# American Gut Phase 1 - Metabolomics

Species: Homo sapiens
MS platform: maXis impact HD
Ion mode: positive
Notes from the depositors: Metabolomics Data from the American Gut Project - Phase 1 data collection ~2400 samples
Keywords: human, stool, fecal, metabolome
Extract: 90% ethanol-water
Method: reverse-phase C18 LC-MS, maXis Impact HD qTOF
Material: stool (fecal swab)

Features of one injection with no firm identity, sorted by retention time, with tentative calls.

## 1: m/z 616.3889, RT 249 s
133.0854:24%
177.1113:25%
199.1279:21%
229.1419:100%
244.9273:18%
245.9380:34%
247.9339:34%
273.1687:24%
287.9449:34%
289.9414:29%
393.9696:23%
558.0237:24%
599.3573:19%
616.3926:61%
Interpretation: Tentative composition C28H58NO13+. This scan alone may not settle the call. Some main peaks are unassigned, so the spectrum may be mixed.

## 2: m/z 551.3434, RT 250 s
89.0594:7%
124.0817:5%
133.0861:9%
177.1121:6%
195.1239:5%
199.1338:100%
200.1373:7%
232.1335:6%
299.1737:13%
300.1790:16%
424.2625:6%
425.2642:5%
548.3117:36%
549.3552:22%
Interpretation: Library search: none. Formula: undetermined. Fragments with one fitting formula: 89.0594 C4H9O2+.

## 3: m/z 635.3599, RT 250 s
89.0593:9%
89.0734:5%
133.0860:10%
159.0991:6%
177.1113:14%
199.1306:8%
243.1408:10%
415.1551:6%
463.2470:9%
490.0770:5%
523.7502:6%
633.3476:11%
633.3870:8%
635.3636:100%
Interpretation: Tentative composition C29H56NaO13+. This ion alone may not settle the call.

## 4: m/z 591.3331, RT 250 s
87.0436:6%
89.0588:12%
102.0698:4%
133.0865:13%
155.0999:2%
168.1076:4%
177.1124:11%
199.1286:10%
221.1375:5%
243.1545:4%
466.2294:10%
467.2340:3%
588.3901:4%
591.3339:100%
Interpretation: Tentative composition C27H52NaO12+. This ion alone may not settle the call.

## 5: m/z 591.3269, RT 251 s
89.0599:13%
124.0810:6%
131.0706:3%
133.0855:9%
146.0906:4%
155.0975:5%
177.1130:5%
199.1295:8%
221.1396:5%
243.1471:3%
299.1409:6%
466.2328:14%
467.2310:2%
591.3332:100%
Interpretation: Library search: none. Formula: undetermined. Fragments with one fitting formula: 131.0706 C6H11O3+, 89.0599 C4H9O2+.

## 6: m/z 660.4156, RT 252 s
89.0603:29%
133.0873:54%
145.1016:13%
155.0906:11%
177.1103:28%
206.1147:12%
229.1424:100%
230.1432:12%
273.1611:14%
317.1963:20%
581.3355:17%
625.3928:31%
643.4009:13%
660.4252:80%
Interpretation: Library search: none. Formula: undetermined. Fragments with one fitting formula: 145.1016 C11H13+, 89.0603 C4H9O2+.

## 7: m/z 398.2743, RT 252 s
89.0614:7%
131.0657:5%
143.1066:100% <C8H15O2+>
144.1085:12%
161.0929:5%
260.1683:9%
275.1758:6%
336.0583:5%
341.1920:5%
346.9950:5%
356.1612:6%
381.2490:24% <C18H37O8+>
393.2275:5%
398.2768:7% <precursor>
Interpretation: Tentative composition C18H40NO8+. This scan alone may not settle the call. Confidence 0.81.
Ranked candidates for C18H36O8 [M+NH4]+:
CC(=O)CCCCOCCOCCOCCOCCOCCOCCO, p=0.07
CCCCCC(=O)OCCOCCOCCOCCOCCOCCO, p=0.03
something else, p=0.90

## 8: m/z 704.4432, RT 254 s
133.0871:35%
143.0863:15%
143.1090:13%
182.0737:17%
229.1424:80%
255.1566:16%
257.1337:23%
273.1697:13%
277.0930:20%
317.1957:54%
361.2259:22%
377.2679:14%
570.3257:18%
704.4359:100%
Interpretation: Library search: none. Formula: undetermined.

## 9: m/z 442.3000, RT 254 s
89.0583:5%
143.1066:100% <C8H15O2+ (piece *CCOC(=O)CCCCC)>
144.1120:5%
173.0827:3%
184.1178:3%
207.1376:3%
277.2162:5% <C18H29O2+>
283.1957:3%
340.2561:3%
361.1735:3%
421.8300:3%
425.2754:21% <C20H41O9+>
426.2707:4%
442.3061:10%
Interpretation: Likely CCCCCC(=O)OCCOCCOCCOCCOCCOCCOCCO (C20H40O9, [M+NH4]+). Confidence 0.70.
Ranked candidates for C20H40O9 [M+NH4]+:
CCCCCC(=O)OCCOCCOCCOCCOCCOCCOCCO, p=0.70
something else, p=0.30

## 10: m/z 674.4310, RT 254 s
87.0451:9%
89.0587:7% <C4H9O2+>
133.0841:13%
188.1012:5%
199.1328:100% <C11H19O3+>
200.1343:14%
229.1431:5% <C12H21O4+>
331.2117:6% <C17H31O6+>
343.1718:5%
639.4019:6%
640.4009:7%
657.3709:8%
671.3855:9%
674.4314:65% <precursor>
Interpretation: Tentative composition C31H64NO14+. This scan alone may not settle the call. Confidence 0.79.

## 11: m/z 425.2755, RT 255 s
89.0607:7%
116.0688:4%
121.0785:4%
133.0477:4%
133.0833:5%
134.0548:7%
143.1069:100% <C8H15O2+>
144.1064:6%
177.1130:5%
290.9564:4%
293.1720:4%
315.0809:4%
400.2495:4%
425.2788:12%
Interpretation: C20H41O9+; most likely C20H40O9 as [M+H]+. No structure assigned. This scan alone may not settle the call. Confidence 0.74.

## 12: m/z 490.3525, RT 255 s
121.0653:8% <C8H9O+>
133.1024:6%
161.1332:8%
255.2206:9%
273.2201:18% <C19H29O+>
274.2265:6%
384.2958:6%
412.3219:14% <C27H42NO2+>
413.3235:6%
430.3321:39% <C27H44NO3+>
431.3343:12%
472.3432:12% <C29H46NO4+>
473.3376:5%
490.3520:100% <precursor>
Interpretation: C29H48NO5+; most likely C29H47NO5 as [M+H]+. No structure assigned. Class: Steroids and steroid derivatives. Confidence 0.88.
Ranked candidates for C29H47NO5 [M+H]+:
CC(=O)OC1CC(CO)CNC12OC1CC3C4CCC5CC(O)CCC5(C)C4CCC3(C)C1C2C (in silico), p=0.15
CC(=O)OC1CCC2(C)C(CCC3C2CCC2(C)C3CC3OC4(NCC(CO)CC4O)C(C)C32)C1 (in silico), p=0.03
something else, p=0.82

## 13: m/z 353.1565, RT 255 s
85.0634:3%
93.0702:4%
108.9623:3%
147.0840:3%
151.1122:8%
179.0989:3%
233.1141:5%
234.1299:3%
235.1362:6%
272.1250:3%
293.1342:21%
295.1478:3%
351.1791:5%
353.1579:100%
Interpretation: Tentative composition C16H26NaO7+.

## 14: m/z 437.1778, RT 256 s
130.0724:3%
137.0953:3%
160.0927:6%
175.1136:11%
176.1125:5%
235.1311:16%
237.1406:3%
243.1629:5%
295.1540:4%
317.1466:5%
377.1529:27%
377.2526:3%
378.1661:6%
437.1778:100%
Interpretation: Tentative composition C20H30NaO9+. This scan alone may not settle the call.

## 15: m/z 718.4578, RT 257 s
89.0592:8% <C4H9O2+>
133.0866:15%
177.1137:12%
188.1021:8%
199.1328:100% <C11H19O3+>
200.1381:17%
229.1422:8% <C12H21O4+>
232.0937:7%
243.1487:7%
272.8290:7%
482.2646:7%
665.3382:7%
715.3790:11%
718.4572:44% <precursor>
Interpretation: Tentative composition C33H68NO15+. This scan alone may not settle the call. Confidence 0.81.
